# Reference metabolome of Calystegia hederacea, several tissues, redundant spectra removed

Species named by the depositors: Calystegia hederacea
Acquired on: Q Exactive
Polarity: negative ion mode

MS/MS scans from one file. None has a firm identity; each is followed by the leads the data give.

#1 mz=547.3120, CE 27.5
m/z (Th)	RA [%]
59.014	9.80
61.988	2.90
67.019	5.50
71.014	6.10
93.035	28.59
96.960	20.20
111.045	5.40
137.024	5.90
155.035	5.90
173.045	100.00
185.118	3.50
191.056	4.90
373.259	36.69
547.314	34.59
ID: Fragments with one fitting formula: 93.035 C6H5O-, 71.014 C3H3O2-, 59.014 C2H3O2-.

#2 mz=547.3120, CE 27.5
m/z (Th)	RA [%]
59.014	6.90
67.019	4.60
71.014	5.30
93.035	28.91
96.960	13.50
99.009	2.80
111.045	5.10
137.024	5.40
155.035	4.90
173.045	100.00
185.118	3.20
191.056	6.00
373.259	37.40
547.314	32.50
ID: Fragments with one fitting formula: 137.024 C7H5O3-, 93.035 C6H5O-, 59.014 C2H3O2-.

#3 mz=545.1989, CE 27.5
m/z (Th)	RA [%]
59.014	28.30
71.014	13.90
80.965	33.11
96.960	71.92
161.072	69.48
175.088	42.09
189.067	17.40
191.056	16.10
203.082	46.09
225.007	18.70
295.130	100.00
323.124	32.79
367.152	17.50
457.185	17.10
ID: Fragments with one fitting formula: 71.014 C3H3O2-, 59.014 C2H3O2-.
